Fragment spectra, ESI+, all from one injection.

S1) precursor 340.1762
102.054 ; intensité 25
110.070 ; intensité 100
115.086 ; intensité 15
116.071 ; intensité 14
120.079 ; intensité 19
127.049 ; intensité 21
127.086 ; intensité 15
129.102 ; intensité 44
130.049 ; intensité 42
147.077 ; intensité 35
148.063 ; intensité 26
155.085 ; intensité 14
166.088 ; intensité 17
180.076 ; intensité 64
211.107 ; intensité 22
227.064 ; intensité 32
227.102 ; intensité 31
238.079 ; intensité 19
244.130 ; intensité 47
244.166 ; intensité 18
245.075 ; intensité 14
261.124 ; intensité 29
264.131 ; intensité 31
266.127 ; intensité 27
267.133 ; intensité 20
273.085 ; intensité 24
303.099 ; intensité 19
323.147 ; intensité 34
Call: Mass differences fit NH3 to 323.147. Low-mass fragments fit 116.071 C5H10NO2+, 115.086 C5H11N2O+, 102.054 C4H8NO2+. No confident formula. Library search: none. Elutes at 1.7 min.

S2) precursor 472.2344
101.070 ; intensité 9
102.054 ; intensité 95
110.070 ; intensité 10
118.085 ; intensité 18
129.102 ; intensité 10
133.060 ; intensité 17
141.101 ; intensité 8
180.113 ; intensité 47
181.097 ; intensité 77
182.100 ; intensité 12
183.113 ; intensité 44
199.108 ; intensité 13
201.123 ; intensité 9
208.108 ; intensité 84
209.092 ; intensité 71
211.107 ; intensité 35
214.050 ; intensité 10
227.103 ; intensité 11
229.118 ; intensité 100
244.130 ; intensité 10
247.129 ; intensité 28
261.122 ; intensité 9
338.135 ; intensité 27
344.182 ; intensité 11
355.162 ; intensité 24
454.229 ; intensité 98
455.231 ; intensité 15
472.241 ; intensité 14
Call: Likely formula C20H33N5O8 ([M+H]+, ion C20H34N5O8+). Estimated probability 0.70. Elutes at 1.9 min.
Annotated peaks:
- m/z 472.241 C20H34N5O8+ (precursor)
- m/z 454.229 C20H32N5O7+ (H2O lost)
- m/z 261.122 C14H17N2O3+
- m/z 229.118 C10H17N2O4+
- m/z 227.103 C10H15N2O4+
- m/z 214.050 C12H8NO3+
- m/z 211.107 C10H15N2O3+
- m/z 209.092 C10H13N2O3+
- m/z 208.108 C10H14N3O2+
- m/z 201.123 C9H17N2O3+
- m/z 199.108 C9H15N2O3+
- m/z 183.113 C9H15N2O2+
- m/z 181.097 C9H13N2O2+
- m/z 180.113 C9H14N3O+
- m/z 141.101 C7H13N2O+
- m/z 133.060 C4H9N2O3+
- m/z 118.085 C5H12NO2+
- m/z 110.070 C5H8N3+
- m/z 102.054 C4H8NO2+
- m/z 101.070 C4H9N2O+
Chance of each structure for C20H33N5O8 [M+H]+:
- 0.13 CC(C)C(NC(=O)C(CCC(=O)O)NC(=O)C1CCCN1C(=O)C(N)CCC(N)=O)C(=O)O (in silico)
- 0.03 CC(C)C(NC(=O)C(CCC(=O)O)NC(=O)C(CCC(N)=O)NC(=O)C1CCCN1)C(=O)O (in silico)
- 0.84 not listed

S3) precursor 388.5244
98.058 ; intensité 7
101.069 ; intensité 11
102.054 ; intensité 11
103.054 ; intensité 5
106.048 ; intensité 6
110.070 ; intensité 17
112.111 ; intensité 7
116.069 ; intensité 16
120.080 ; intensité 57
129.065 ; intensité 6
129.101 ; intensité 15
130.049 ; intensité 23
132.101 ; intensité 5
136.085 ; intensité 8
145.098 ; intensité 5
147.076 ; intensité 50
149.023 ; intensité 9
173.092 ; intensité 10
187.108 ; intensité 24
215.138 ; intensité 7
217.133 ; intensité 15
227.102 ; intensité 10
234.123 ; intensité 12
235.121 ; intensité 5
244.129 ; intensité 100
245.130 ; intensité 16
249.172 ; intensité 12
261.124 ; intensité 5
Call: Low-mass fragments fit 116.069 C5H10NO2+, 112.111 C7H14N+, 106.048 C3H8NO3+, 102.054 C4H8NO2+, 101.069 C4H9N2O+. No confident formula. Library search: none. Elutes at 2.1 min.

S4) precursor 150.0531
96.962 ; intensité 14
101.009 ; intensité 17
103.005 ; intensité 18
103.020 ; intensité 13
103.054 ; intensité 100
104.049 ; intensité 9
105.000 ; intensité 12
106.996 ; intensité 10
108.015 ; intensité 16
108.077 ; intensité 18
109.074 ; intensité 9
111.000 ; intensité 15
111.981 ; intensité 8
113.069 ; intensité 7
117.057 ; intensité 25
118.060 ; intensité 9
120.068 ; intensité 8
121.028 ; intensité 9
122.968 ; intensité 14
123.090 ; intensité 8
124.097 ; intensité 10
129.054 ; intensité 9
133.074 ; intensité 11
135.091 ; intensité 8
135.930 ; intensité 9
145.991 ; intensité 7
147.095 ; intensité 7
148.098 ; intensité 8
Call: Tentative composition C8H8NO2+. Elutes at 3.0 min.

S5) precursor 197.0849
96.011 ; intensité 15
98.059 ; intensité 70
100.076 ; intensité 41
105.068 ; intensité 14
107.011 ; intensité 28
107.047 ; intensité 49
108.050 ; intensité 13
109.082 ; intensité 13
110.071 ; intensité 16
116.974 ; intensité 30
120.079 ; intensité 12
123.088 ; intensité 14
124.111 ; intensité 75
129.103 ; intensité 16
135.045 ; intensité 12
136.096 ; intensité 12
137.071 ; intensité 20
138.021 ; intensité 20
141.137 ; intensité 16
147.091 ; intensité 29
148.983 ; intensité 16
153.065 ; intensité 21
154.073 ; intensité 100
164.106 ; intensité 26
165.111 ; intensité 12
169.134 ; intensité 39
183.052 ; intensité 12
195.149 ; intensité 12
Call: No confident formula. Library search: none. Elutes at 3.2 min.

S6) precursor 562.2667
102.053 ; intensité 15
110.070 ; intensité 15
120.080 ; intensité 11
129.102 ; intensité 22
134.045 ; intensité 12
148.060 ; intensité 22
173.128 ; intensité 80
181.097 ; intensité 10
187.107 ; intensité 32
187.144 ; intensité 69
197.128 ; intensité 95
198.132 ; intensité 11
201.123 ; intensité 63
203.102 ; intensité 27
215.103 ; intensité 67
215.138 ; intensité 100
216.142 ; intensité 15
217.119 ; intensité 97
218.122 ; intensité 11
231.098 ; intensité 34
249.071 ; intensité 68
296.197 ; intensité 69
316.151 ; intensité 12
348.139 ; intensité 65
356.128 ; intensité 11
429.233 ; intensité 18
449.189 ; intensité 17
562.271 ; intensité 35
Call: Likely formula C23H39N5O11 ([M+H]+, ion C23H40N5O11+). A better scan would help confirm this. Estimated probability 0.87. Elutes at 3.4 min.
Annotated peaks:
- m/z 562.271 C23H40N5O11+ (precursor)
- m/z 348.139 C13H22N3O8+
- m/z 316.151 C13H22N3O6+
- m/z 215.138 C10H19N2O3+
- m/z 203.102 C8H15N2O4+
- m/z 201.123 C9H17N2O3+
- m/z 197.128 C10H17N2O2+
- m/z 187.144 C9H19N2O2+
- m/z 187.107 C8H15N2O3+
- m/z 181.097 C9H13N2O2+
- m/z 173.128 C8H17N2O2+
- m/z 110.070 C5H8N3+
- m/z 102.053 C4H8NO2+

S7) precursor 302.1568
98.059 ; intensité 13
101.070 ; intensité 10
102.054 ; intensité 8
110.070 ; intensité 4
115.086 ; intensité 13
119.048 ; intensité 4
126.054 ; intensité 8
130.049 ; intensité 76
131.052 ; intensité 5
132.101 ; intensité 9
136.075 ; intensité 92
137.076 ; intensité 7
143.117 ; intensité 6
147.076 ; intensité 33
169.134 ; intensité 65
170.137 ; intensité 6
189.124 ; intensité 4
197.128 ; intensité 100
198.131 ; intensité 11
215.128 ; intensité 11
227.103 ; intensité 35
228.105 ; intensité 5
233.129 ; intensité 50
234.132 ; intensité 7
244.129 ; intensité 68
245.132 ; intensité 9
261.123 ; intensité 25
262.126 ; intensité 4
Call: Low-mass fragments fit 115.086 C5H11N2O+, 102.054 C4H8NO2+, 101.070 C4H9N2O+. No confident formula. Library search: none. Elutes at 3.7 min.

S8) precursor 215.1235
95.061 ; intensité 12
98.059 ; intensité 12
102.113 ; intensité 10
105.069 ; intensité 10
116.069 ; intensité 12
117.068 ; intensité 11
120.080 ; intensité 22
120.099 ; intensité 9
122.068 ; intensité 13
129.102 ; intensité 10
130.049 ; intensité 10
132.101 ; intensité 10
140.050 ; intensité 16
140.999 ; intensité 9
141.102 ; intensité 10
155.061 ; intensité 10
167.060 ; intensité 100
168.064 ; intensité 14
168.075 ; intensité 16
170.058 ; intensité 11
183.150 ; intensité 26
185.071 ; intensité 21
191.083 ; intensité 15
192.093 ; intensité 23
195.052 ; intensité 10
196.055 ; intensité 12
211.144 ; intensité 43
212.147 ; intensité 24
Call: Low-mass fragments fit 95.061 C5H7N2+. No confident formula. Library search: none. Elutes at 3.7 min.

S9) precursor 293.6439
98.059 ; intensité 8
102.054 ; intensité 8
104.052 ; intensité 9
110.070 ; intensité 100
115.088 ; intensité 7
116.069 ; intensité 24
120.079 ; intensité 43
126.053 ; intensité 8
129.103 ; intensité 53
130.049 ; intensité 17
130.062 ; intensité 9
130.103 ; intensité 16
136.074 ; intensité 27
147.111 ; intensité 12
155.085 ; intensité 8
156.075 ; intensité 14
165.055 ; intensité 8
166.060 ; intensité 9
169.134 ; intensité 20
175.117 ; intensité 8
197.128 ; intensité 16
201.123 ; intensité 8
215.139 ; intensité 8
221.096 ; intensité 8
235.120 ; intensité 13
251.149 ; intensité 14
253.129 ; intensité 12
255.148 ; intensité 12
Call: No confident formula. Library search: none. Elutes at 3.7 min.

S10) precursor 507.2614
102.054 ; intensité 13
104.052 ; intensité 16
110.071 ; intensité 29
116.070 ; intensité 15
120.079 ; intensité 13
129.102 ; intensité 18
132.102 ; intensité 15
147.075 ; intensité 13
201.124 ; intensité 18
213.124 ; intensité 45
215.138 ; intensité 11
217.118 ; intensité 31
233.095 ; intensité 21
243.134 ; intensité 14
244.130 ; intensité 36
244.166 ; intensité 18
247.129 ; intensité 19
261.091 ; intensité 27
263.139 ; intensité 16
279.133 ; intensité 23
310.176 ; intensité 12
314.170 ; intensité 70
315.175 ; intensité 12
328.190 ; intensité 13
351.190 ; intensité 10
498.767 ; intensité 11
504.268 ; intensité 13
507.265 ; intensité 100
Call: Low-mass fragments fit 116.070 C5H10NO2+, 102.054 C4H8NO2+. No confident formula. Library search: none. Elutes at 3.8 min.

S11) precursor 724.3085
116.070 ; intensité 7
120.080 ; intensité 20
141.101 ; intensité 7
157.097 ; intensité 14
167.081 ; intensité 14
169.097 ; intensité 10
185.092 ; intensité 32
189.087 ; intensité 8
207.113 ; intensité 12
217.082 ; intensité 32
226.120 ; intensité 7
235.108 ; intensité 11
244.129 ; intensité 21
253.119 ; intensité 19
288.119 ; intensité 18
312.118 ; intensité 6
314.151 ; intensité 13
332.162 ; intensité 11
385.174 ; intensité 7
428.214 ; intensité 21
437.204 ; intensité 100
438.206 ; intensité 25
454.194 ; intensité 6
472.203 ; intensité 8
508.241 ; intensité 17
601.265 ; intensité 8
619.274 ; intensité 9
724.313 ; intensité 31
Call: Likely formula C31H45N7O13 ([M+H]+, ion C31H46N7O13+). Estimated probability 0.89. Elutes at 4.1 min.
Annotated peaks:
- m/z 724.313 C31H46N7O13+ (precursor)
- m/z 207.113 C11H15N2O2+
- m/z 185.092 C8H13N2O3+
- m/z 169.097 C8H13N2O2+
- m/z 167.081 C8H11N2O2+
- m/z 157.097 C7H13N2O2+
- m/z 141.101 C7H13N2O+
- m/z 116.070 C5H10NO2+
Chance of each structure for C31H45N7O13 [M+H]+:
- 0.16 CC(NC(=O)C(CCC(=O)O)NC(=O)C(N)CO)C(=O)N1CCCC1C(=O)NC(CO)C(=O)NC(Cc1ccccc1)C(=O)NC(CO)C(=O)O (in silico)
- 0.04 CC(NC(=O)C(CO)NC(=O)C(N)CCC(=O)O)C(=O)N1CCCC1C(=O)NC(CO)C(=O)NC(Cc1ccccc1)C(=O)NC(CO)C(=O)O (in silico)
- 0.80 not listed

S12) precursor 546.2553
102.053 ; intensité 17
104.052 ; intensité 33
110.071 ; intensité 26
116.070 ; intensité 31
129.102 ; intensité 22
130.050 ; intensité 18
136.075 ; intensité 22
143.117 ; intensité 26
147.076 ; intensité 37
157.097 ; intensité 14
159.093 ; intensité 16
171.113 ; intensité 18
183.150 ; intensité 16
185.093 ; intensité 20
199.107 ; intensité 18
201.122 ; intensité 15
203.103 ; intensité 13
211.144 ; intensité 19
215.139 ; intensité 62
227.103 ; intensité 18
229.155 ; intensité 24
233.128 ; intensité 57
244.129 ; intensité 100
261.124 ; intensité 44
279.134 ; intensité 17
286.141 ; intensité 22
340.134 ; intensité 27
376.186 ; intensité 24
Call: Low-mass fragments fit 116.070 C5H10NO2+, 102.053 C4H8NO2+. No confident formula. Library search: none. Elutes at 4.2 min.

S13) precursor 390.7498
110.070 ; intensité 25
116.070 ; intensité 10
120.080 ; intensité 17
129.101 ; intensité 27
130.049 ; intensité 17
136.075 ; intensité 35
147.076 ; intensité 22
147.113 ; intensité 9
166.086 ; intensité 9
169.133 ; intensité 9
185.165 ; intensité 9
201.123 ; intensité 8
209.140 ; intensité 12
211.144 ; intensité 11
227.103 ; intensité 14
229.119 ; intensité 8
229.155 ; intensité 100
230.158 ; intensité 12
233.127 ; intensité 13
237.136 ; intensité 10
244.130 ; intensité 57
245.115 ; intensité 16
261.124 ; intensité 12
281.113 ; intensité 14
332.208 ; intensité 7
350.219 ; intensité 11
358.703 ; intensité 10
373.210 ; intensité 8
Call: Low-mass fragments fit 116.070 C5H10NO2+. No confident formula. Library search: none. Elutes at 4.4 min.

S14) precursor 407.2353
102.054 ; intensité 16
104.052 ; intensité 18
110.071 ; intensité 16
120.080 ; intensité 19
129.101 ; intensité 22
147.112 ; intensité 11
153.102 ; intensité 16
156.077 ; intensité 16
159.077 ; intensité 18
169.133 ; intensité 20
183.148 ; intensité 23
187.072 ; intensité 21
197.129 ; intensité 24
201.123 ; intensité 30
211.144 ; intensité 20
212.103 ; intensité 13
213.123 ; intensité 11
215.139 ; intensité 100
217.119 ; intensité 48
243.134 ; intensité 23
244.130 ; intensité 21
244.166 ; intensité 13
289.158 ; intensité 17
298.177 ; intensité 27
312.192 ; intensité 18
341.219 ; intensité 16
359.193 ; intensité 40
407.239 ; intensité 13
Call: Low-mass fragments fit 102.054 C4H8NO2+. Ranked ion formulas (unconfirmed): C18H35N2O8+, score 0.16. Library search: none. Elutes at 4.5 min.

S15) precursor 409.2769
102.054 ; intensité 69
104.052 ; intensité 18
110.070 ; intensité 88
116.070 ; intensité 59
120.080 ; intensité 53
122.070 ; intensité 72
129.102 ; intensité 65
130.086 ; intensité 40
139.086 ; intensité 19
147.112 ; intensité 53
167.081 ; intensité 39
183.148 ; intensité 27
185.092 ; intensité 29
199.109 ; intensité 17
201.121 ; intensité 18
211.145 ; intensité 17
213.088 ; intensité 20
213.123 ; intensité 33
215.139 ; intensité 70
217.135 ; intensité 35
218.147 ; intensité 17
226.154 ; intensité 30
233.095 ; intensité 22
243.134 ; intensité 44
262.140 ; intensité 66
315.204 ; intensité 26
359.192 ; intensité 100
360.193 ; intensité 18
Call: Low-mass fragments fit 116.070 C5H10NO2+, 102.054 C4H8NO2+. No confident formula. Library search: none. Elutes at 4.7 min.

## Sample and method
Organism: Photorhabdus or Xenorhabdus
MS platform: impact
Preparation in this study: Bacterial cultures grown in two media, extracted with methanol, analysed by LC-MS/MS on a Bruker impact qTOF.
Extract: methanol
Material: bacterial culture extract
Method: Bruker impact qTOF LC-MS/MS
Study: PhotoXeno Thai screen
Repository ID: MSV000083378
